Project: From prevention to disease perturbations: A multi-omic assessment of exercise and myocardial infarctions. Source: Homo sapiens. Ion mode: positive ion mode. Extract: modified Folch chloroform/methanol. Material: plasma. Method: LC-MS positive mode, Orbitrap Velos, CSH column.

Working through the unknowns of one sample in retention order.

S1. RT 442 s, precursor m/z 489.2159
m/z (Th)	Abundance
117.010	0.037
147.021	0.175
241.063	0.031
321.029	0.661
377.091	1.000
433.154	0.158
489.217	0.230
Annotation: Mass differences fit C4H8 to 433.154. Formula candidates: C23H39O7P2+, score 0.29.

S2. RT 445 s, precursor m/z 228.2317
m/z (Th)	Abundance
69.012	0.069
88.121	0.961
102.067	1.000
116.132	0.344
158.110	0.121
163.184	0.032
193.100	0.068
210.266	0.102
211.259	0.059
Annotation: Best ion formula, uncertain: C14H30NO+. A better scan would help confirm this. Much of the strong signal is not assigned to this ion.

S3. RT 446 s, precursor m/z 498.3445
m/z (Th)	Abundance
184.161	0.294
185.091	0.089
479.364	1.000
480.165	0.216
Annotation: Best ion formula, uncertain: C24H51NO7P+. What was isolated is the M+2 isotope of that ion.

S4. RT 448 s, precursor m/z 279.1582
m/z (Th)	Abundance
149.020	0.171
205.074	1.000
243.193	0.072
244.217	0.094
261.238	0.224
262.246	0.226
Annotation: The ion is C16H23O4+. A better scan would help confirm this. Much of the strong signal is not assigned to this ion.

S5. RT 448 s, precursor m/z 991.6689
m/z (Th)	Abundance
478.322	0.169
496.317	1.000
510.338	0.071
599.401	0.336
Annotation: The ion is C48H101N2O14P2+. A better scan would help confirm this. Confidence 0.96.
Annotated peaks: 510.338 C35H44NO2+; 496.317 C27H47NO5P+

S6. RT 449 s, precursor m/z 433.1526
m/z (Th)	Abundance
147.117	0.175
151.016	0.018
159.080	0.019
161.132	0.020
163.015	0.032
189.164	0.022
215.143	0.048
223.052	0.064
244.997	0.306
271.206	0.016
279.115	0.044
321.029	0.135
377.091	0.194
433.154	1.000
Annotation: Mass differences fit C4H8 to 377.091. Fragments with one fitting formula: 161.132 C12H17+, 147.117 C11H15+. Formula candidates: C19H31O7P2+, score 0.26.

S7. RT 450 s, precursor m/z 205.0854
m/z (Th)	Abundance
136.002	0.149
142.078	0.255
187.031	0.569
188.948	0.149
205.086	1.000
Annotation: Best ion formula, uncertain: C12H13O3+. A better scan would help confirm this.

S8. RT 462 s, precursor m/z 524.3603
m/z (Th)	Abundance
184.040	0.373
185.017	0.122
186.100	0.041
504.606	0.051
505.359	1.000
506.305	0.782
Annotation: Best ion formula, uncertain: C26H53NO7P+. What was isolated is the M+2 isotope of that ion.

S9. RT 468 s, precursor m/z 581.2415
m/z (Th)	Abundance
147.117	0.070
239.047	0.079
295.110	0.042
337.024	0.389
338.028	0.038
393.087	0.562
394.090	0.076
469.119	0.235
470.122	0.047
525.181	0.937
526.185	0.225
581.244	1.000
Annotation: Mass differences fit C4H8 to 525.181. Fragments with one fitting formula: 147.117 C11H15+.

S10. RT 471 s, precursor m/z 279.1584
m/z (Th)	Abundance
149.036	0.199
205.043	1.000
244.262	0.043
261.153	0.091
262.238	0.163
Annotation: Best ion formula, uncertain: C16H23O4+. A better scan would help confirm this. Much of the strong signal is not assigned to this ion.

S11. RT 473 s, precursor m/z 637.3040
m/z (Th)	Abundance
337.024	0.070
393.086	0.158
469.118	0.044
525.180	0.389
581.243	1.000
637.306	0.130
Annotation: Mass differences fit C4H8 to 581.243. Formula candidates: C27H50NaO15+, score 0.39.

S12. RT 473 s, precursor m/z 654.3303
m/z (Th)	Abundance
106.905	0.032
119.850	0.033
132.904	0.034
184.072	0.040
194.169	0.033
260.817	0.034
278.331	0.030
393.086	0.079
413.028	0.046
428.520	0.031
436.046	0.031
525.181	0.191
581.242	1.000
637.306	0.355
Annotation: Best ion formula, uncertain: C33H54NO8P2+. Confidence 0.58.
Chance of each structure for C33H50O8P2 [M+NH4]+: CC(C)(C)c1ccc(OP2(=O)OCC3(CO2)COP(=O)(Oc2ccc(C(C)(C)C)cc2C(C)(C)C)OC3)c(C(C)(C)C)c1, p=0.33; none of these, p=0.67
Annotated peaks: 637.306 C33H51O8P2+ (loss of NH3); 581.242 C29H43O8P2+ (loss of C4H11N); 525.181 C25H35O8P2+; 393.086 C15H23O8P2+

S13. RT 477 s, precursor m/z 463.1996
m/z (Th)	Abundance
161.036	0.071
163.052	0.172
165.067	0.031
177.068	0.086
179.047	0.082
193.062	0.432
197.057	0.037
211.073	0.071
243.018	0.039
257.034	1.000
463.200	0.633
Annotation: Formula candidates: C21H37O7P2+, score 0.36.

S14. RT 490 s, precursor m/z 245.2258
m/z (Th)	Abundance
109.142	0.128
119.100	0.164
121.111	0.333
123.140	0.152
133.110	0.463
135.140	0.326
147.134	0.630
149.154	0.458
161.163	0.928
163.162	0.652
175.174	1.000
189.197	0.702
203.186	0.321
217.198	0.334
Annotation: Best ion formula, uncertain: C18H29+. Possibly formed in the source. Much of the strong signal is not assigned to this ion.

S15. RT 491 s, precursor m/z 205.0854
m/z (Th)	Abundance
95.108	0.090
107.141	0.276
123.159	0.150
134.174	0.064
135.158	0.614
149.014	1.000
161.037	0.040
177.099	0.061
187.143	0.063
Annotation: The ion is C12H13O3+. A better scan would help confirm this. Much of the strong signal is not assigned to this ion.

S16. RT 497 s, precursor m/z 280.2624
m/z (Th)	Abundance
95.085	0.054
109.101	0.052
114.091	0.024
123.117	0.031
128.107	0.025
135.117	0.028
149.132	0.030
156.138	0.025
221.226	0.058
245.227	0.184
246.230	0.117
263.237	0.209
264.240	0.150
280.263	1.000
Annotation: Likely the lipid FA 18:2 amide (C18H33NO, [M+H]+). Confidence 0.72.
Annotated peaks: 280.263 precursor; 263.237 C18H31O+ (loss of NH3); 245.227 C18H29+ (loss of H2O + NH3); 221.226 C16H29+ (loss of C2H5NO); 156.138 C9H18NO+; 149.132 C11H17+; 135.117 C10H15+; 128.107 C7H14NO+; 123.117 C9H15+; 114.091 C6H12NO+; 109.101 C8H13+; 95.085 C7H11+

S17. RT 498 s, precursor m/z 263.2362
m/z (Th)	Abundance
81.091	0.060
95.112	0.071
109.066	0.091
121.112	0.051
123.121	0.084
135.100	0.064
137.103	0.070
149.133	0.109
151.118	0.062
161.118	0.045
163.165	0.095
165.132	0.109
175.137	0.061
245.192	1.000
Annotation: The ion is C18H31O+. A better scan would help confirm this. Much of the strong signal is not assigned to this ion.

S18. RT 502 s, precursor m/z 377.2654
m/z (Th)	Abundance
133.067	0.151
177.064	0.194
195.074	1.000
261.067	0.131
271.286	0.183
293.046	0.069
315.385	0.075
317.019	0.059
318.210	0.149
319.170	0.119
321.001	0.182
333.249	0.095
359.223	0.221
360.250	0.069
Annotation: The ion is C21H38NaO4+. This ion alone may not settle the call.

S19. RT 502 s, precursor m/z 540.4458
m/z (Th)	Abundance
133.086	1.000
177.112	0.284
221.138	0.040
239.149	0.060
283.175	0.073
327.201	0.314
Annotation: [M+NH4]+ of C28H58O8; a weak lead is CCCCCCCCCCCCCCOCCOCCOCCOCCOCCOCCOCCO or something close to it. Confidence 0.51.
Chance of each structure for C28H58O8 [M+NH4]+: CCCCCCCCCCCCCCOCCOCCOCCOCCOCCOCCOCCO, p=0.51; CCCCCCCCCCCCC(C)OCCOCCOCCOCCOCCOCCOCCO (in silico), p=0.03; none of these, p=0.46
Annotated peaks: 327.201 C14H31O8+; 283.175 C12H27O7+; 239.149 C10H23O6+

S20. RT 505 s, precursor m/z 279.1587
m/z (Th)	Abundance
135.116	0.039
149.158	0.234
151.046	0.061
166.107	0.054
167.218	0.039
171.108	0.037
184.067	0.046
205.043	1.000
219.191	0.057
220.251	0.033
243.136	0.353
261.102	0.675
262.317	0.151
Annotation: The ion is C16H23O4+. A better scan would help confirm this. Much of the strong signal is not assigned to this ion.

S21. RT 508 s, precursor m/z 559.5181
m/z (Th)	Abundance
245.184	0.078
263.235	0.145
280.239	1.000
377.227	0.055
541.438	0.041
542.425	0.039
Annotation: Tentatively the lipid FA 18:2 amide (C18H33NO, [2M+H]+). This ion alone may not settle the call. Confidence 0.60.

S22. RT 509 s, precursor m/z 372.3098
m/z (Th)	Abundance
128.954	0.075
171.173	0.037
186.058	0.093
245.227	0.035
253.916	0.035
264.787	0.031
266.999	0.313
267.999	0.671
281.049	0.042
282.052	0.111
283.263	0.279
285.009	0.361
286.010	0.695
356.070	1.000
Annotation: Best ion formula, uncertain: C21H42NO4+. A better scan would help confirm this. Much of the strong signal is not assigned to this ion.

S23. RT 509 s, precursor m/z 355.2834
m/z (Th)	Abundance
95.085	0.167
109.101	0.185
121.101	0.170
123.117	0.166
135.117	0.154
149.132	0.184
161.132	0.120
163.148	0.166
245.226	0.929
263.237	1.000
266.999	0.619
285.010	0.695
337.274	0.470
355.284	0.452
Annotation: Likely the lipid MG 18:2 (C21H38O4, [M+H]+). Confidence 0.79.
Annotated peaks: 355.284 precursor; 337.274 C21H37O3+ (loss of H2O); 263.237 C18H31O+ (loss of C3H8O3); 245.226 C18H29+; 163.148 C12H19+; 161.132 C12H17+; 149.132 C11H17+; 135.117 C10H15+; 123.117 C9H15+; 121.101 C9H13+; 109.101 C8H13+; 95.085 C7H11+

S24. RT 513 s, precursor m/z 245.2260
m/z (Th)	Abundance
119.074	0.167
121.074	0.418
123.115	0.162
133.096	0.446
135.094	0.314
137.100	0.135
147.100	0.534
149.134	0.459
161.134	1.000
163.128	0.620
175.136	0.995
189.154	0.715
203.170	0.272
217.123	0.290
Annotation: The ion is C18H29+. Possibly formed in the source. Much of the strong signal is not assigned to this ion.

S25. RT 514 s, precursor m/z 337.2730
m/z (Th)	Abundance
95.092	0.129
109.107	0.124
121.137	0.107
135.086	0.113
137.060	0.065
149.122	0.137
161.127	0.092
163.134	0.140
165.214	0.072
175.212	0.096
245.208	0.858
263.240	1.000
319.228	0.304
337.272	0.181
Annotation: Best ion formula, uncertain: C21H37O3+. Much of the strong signal is not assigned to this ion.

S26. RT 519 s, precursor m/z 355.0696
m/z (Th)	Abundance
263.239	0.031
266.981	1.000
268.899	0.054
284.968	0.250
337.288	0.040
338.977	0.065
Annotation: Reads as inorganic or metal-containing ion. Confidence 0.80.

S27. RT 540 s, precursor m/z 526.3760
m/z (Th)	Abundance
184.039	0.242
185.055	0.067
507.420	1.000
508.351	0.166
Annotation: The ion is C26H55NO7P+. What was isolated is the M+2 isotope of that ion.

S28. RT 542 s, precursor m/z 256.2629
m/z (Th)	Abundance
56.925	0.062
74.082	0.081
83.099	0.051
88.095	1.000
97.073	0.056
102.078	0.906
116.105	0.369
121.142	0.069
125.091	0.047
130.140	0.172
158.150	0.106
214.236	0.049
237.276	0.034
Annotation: Best ion formula, uncertain: C16H34NO+. A better scan would help confirm this.

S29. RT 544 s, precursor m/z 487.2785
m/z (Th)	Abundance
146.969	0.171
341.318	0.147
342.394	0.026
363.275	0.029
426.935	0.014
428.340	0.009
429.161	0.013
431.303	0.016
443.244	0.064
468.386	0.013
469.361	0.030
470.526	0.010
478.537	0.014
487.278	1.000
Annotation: Best ion formula, uncertain: C23H45NaO7P+. A better scan would help confirm this.
